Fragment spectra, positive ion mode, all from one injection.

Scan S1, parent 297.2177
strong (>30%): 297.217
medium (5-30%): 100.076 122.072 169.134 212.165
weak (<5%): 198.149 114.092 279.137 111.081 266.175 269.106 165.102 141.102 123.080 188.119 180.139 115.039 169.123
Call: Small ions: 100.076 C5H10NO+. Eluted at 0.8 min.

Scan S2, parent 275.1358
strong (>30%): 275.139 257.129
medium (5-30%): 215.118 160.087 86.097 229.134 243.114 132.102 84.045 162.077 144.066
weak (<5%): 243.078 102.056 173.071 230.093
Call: Small ions: 144.066 C6H10NO3+, 102.056 C4H8NO2+, 86.097 C5H12N+, 84.045 C4H6NO+. Commonly read as 86.097 (leucine or isoleucine immonium), though other structures fit. Eluted at 2.5 min.

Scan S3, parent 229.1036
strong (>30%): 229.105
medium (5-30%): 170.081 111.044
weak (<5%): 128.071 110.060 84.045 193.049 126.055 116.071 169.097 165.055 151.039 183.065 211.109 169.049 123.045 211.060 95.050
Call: Unknown. Eluted at 1.4 min.

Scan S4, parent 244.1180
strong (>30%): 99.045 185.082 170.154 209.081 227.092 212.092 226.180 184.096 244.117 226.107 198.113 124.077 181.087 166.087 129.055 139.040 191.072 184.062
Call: Likely formula C11H17NO5 ([M+H]+, ion C11H18NO5+). (p = 0.89). Eluted at 2.7 min.
Peaks:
  99.045 = C5H7O2+
  124.077 = C7H10NO+
  129.055 = C6H9O3+
  139.040 = C7H7O3+
  166.087 = C9H12NO2+
  181.087 = C10H13O3+
  184.062 = C8H10NO4+
  185.082 = C9H13O4+
  191.072 = C11H11O3+
  198.113 = C10H16NO3+
  209.081 = C11H13O4+
  212.092 = C10H14NO4+
  227.092 = C11H15O5+
  244.117 = precursor
Possible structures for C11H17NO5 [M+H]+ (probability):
  CC(C)C(NC(=O)CC=CCC(=O)O)C(=O)O (in silico) (0.13)
  O=C(O)CCCCC(=O)N1CCCC1C(=O)O (in silico) (0.03)
  not listed (0.84)

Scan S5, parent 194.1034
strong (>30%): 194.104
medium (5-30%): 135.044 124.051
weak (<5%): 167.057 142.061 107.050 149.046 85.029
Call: Likely formula C8H11N5O ([M+H]+, ion C8H12N5O+). Eluted at 0.9 min.

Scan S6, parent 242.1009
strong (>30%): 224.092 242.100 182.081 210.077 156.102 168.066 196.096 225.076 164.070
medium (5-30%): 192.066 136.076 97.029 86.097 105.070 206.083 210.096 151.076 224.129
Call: Mass differences fit H2O to 224.092, CH2O2 to 196.096, C2H4O2 to 182.081, C3H2O3 to 156.102. Small ions: 105.070 C8H9+, 86.097 C5H12N+. Commonly read as 86.097 (leucine or isoleucine immonium), though other structures fit. Eluted at 2.7 min.

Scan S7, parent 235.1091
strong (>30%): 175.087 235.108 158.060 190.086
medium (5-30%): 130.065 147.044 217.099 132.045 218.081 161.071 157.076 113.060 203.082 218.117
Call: Likely formula C12H14N2O3 ([M+H]+, ion C12H15N2O3+). (p = 0.89). Eluted at 2.4 min.
Peaks:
  113.060 = C6H9O2+
  130.065 = C9H8N+
  132.045 = C8H6NO+
  147.044 = C9H7O2+
  157.076 = C10H9N2+
  158.060 = C10H8NO+
  161.071 = C9H9N2O+
  175.087 = C10H11N2O+
  190.086 = C11H12NO2+
  203.082 = C11H11N2O2+
  217.099 = C12H13N2O2+
  218.081 = C12H12NO3+
  235.108 = precursor
Possible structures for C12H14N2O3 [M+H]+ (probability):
  COC(=O)C(N)CC1C(=O)Nc2ccccc21 (in silico) (0.15)
  COC(=O)CC1c2ccccc2NC(=O)C1N (0.05)
  COC(=O)C1CC2c3ccccc3NOC2N1 (0.05)
  COC(=O)C1CC2(O)c3ccccc3NC2N1 (0.05)
  not listed (0.70)

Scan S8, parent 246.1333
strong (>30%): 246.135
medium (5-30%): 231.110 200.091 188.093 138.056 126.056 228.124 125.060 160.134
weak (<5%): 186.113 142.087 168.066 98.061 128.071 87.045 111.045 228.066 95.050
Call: Likely formula C11H19NO5 ([M+H]+, ion C11H20NO5+). (p = 0.74). Eluted at 0.8 min.
Peaks:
  87.045 = C4H7O2+
  95.050 = C6H7O+
  98.061 = C5H8NO+
  111.045 = C6H7O2+
  125.060 = C7H9O2+
  126.056 = C6H8NO2+
  128.071 = C6H10NO2+
  142.087 = C7H12NO2+
  160.134 = C8H18NO2+
  168.066 = C8H10NO3+
  186.113 = C9H16NO3+
  188.093 = C8H14NO4+
  228.124 = C11H18NO4+
  246.135 = precursor

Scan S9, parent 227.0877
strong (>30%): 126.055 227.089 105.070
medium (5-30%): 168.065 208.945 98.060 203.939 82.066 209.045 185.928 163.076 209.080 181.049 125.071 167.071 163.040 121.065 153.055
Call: Best ion formula, uncertain: C9H16NaO5+. This ion alone may not settle the call. Some main peaks are unassigned, so the spectrum may be mixed. Eluted at 2.2 min.

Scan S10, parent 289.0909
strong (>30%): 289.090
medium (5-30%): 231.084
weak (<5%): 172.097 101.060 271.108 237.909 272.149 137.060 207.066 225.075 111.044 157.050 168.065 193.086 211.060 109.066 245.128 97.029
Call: Small ions: 109.066 C7H9O+, 101.060 C5H9O2+, 97.029 C5H5O2+. Eluted at 2.5 min.

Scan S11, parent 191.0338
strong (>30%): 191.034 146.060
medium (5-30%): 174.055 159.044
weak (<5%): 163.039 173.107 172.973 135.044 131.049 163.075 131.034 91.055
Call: Best ion formula, uncertain: C10H7O4+. Eluted at 2.5 min.

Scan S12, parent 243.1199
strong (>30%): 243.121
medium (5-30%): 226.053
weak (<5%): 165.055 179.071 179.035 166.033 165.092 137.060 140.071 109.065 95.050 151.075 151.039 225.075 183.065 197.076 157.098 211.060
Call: Unknown. Eluted at 2.3 min.

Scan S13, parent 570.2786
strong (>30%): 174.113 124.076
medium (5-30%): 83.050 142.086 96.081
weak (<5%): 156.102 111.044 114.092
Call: Small ions: 96.081 C6H10N+, 83.050 C5H7O+. Formula candidates: C24H44NO14+ (score 0.17, explains 98%). Eluted at 2.5 min.

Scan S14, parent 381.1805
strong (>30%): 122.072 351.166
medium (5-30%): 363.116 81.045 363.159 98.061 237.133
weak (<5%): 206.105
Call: Small ions: 122.072 C6H8N3+, 98.061 C5H8NO+, 81.045 C4H5N2+. Eluted at 2.6 min.

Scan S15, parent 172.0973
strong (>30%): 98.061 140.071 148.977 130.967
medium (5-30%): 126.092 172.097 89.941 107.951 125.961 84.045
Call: Best ion formula, uncertain: C8H14NO3+. (p = 0.71). Eluted at 2.7 min.
Peaks:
  84.045 = C4H6NO+
  98.061 = C5H8NO+
  126.092 = C7H12NO+
  140.071 = C7H10NO2+
  172.097 = precursor

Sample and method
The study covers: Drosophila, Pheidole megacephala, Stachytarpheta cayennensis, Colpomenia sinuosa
Mass spectrometer: Q Exactive
Preparation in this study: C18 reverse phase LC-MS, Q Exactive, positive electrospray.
This injection: material: seawater dissolved organic matter; latitude and longitude as deposited: 21.64 N, 158.06 W; extract: methanol (100%); method: C18 reverse phase, positive mode, Q Exactive
Title: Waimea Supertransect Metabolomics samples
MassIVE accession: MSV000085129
